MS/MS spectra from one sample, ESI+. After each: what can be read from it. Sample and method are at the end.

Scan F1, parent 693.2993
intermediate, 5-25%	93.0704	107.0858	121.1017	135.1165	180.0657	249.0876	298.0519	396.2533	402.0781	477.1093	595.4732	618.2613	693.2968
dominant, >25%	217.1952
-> By mass alone: 135.1165 C10H15+, 121.1017 C9H13+, 107.0858 C8H11+, 93.0704 C7H9+. It comes off at 385 s.

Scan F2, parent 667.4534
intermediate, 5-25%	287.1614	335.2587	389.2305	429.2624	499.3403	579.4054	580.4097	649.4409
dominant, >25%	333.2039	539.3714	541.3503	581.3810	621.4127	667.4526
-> Likely formula C39H64O7 ([M+Na]+, ion C39H64NaO7+). Confidence 0.79. It comes off at 482 s.
Annotated peaks: 667.4526: precursor; 621.4127: C37H58NaO6+ (loss of C2H6O); 581.3810: C34H54NaO6+ (loss of C5H10O); 389.2305: C21H34NaO5+; 335.2587: C21H35O3+; 333.2039: C18H30NaO4+; 287.1614: C16H24NaO3+

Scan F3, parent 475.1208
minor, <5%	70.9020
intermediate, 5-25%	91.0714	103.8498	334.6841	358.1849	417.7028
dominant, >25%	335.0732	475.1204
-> Ion formula probably C21H24NaO11+. Confidence 0.81. It comes off at 259 s.
Annotated peaks: 475.1204: precursor; 335.0732: C14H16NaO8+ (loss of C7H8O3)

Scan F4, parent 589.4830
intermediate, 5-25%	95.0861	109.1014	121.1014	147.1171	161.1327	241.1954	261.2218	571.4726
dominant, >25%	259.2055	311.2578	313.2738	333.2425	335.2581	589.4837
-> Likely formula C37H64O5 ([M+H]+, ion C37H65O5+). Likely class: Glycerolipids. Confidence 0.88. It comes off at 453 s.
Annotated peaks: 589.4837: precursor; 571.4726: C37H63O4+ (loss of H2O); 335.2581: C21H35O3+; 333.2425: C21H33O3+; 313.2738: C19H37O3+; 311.2578: C19H35O3+; 261.2218: C18H29O+; 259.2055: C18H27O+; 241.1954: C18H25+; 161.1327: C12H17+; 147.1171: C11H15+; 121.1014: C9H13+; 109.1014: C8H13+; 95.0861: C7H11+

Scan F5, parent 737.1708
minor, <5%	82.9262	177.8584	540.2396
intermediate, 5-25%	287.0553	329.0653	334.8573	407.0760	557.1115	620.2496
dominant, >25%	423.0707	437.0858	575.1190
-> Tentatively OCC1OC(Oc2cc3c(O)cc(O)c(C4c5c(O)cc(O)cc5OC(c5ccc(O)c(O)c5)C4O)c3[o+]c2-c2ccc(O)c(O)c2)C(O)C(O)C1O or a related isomer (C36H33O17, [M]+). Confidence 0.51. It comes off at 116 s.
Possible structures for C36H33O17 [M]+ (probability): OCC1OC(Oc2cc3c(O)cc(O)c(C4c5c(O)cc(O)cc5OC(c5ccc(O)c(O)c5)C4O)c3[o+]c2-c2ccc(O)c(O)c2)C(O)C(O)C1O: 0.51; OCC1OC(OC2C(c3ccc(O)c(O)c3)Oc3cc(O)cc(O)c3C2c2c(O)cc(O)c3cc(O)c(-c4ccc(O)c(O)c4)[o+]c23)C(O)C(O)C1O (in silico): 0.03; other: 0.46
Annotated peaks: 575.1190: C30H23O12+ (loss of C6H10O5); 557.1115: C23H25O16+ (loss of C13H8O); 437.0858: C23H17O9+; 423.0707: C22H15O9+; 407.0760: C22H15O8+; 329.0653: C17H13O7+; 287.0553: C15H11O6+

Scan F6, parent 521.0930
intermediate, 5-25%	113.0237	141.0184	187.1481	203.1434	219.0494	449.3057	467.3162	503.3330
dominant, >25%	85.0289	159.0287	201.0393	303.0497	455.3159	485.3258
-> Tentatively CC(=O)OC1C(Oc2c(-c3ccc(O)c(O)c3)oc3cc(O)cc(O)c3c2=O)OC(C(=O)O)C(O)C1O or a related isomer (C23H20O14, [M+H]+). Likely class: Flavonoids. Confidence 0.52. It comes off at 315 s.
Possible structures for C23H20O14 [M+H]+ (probability): CC(=O)OC1C(Oc2c(-c3ccc(O)c(O)c3)oc3cc(O)cc(O)c3c2=O)OC(C(=O)O)C(O)C1O: 0.26; CC(=O)OC1C(O)C(Oc2c(-c3ccc(O)c(O)c3)oc3cc(O)cc(O)c3c2=O)OC(C(=O)O)C1O (in silico): 0.06; other: 0.68
Annotated peaks: 303.0497: C15H11O7+; 219.0494: C8H11O7+; 201.0393: C8H9O6+; 159.0287: C6H7O5+; 141.0184: C6H5O4+; 113.0237: C5H5O3+; 85.0289: C4H5O2+

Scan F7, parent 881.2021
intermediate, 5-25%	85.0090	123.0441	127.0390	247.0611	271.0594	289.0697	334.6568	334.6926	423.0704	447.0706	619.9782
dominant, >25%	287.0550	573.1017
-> Ion formula probably C38H41O24+. This ion alone may not settle the call. Much of the strong signal is not assigned to this ion. It comes off at 232 s.

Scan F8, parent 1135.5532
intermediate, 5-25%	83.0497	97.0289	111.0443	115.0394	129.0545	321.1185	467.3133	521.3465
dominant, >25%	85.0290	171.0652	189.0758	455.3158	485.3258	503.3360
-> Tentatively CC(=O)OC1C(O)C(OC2C(OC(=O)C34CCC(C)(C)CC3C3=CCC5C6(C)CC(O)C(OC7OC(CO)C(O)C(O)C7O)C(CO)(CO)C6CCC5(C)C3(C)CC4O)OCC(O)C2O)OC(C)C1OC1OCC(O)C(O)C1O or a related isomer (C54H86O25, [M+H]+). Likely class: Prenol lipids. Confidence 0.52. It comes off at 323 s.
Annotated peaks: 503.3360: C30H47O6+; 485.3258: C30H45O5+; 455.3158: C29H43O4+; 321.1185: C13H21O9+; 189.0758: C8H13O5+; 171.0652: C8H11O4+; 129.0545: C6H9O3+; 115.0394: C5H7O3+; 111.0443: C6H7O2+; 97.0289: C5H5O2+; 85.0290: C4H5O2+; 83.0497: C5H7O+

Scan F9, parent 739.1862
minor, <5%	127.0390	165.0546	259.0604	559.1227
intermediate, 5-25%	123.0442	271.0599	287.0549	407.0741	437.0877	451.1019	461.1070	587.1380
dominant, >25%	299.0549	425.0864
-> Tentatively OCC1OC(OC2C3c4c(O)cc(O)cc4OC2(c2ccc(O)c(O)c2)Oc2cc(O)c4c(c23)OC(c2ccc(O)c(O)c2)C(O)C4)C(O)C(O)C1O or a related isomer (C36H34O17, [M+H]+). Likely class: Flavonoids. Confidence 0.52. It comes off at 249 s.
Possible structures for C36H34O17 [M+H]+ (probability): OCC1OC(OC2C3c4c(O)cc(O)cc4OC2(c2ccc(O)c(O)c2)Oc2cc(O)c4c(c23)OC(c2ccc(O)c(O)c2)C(O)C4)C(O)C(O)C1O: 0.13; OCC1OC(Oc2cc(O)c3c(c2)OC2(c4ccc(O)c(O)c4)Oc4cc(O)c5c(c4C3C2O)OC(c2ccc(O)c(O)c2)C(O)C5)C(O)C(O)C1O (in silico): 0.04; other: 0.83
Annotated peaks: 587.1380: C28H27O14+ (loss of C8H8O3); 559.1227: C30H23O11+ (loss of C6H12O6); 461.1070: C22H21O11+; 451.1019: C24H19O9+; 437.0877: C23H17O9+; 425.0864: C22H17O9+; 299.0549: C16H11O6+; 287.0549: C15H11O6+; 271.0599: C15H11O5+; 259.0604: C14H11O5+; 165.0546: C9H9O3+; 127.0390: C6H7O3+; 123.0442: C7H7O2+

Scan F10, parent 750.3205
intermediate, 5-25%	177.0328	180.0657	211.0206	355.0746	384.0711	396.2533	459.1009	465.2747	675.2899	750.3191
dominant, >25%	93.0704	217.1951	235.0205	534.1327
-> Neutral losses: C2H5NO2 to 675.2899. By mass alone: 93.0704 C7H9+. It comes off at 353 s.

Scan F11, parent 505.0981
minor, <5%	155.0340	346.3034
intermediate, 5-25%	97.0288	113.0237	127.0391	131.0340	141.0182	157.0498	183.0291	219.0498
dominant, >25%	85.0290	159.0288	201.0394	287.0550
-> Tentatively CC(=O)OC1C(Oc2c(-c3ccc(O)cc3)oc3cc(O)cc(O)c3c2=O)OC(C(=O)O)C(O)C1O or a related isomer (C23H20O13, [M+H]+). Likely class: Flavonoids. Confidence 0.52. It comes off at 327 s.
Possible structures for C23H20O13 [M+H]+ (probability): CC(=O)OC1C(Oc2c(-c3ccc(O)cc3)oc3cc(O)cc(O)c3c2=O)OC(C(=O)O)C(O)C1O: 0.16; CC(=O)OC1C(O)C(Oc2c(-c3ccc(O)cc3)oc3cc(O)cc(O)c3c2=O)OC(C(=O)O)C1O: 0.05; other: 0.79
Annotated peaks: 287.0550: C15H11O6+; 219.0498: C8H11O7+; 201.0394: C8H9O6+; 183.0291: C8H7O5+; 159.0288: C6H7O5+; 157.0498: C7H9O4+; 155.0340: C7H7O4+; 141.0182: C6H5O4+; 131.0340: C5H7O4+; 127.0391: C6H7O3+; 113.0237: C5H5O3+; 97.0288: C5H5O2+; 85.0290: C4H5O2+

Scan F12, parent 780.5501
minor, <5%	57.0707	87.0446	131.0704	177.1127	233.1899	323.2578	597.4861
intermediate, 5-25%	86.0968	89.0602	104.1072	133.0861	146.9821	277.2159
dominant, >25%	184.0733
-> Probably PC 36:5, C44H78NO8P, as [M+H]+. Confidence 0.77. It comes off at 487 s.
Annotated peaks: 277.2159: C18H29O2+; 184.0733: C5H15NO4P+; 104.1072: C5H14NO+; 86.0968: C5H12N+; 57.0707: C4H9+

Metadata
Organism: Elettaria cardamomum
Acquired on: Orbitrap Fusion
Run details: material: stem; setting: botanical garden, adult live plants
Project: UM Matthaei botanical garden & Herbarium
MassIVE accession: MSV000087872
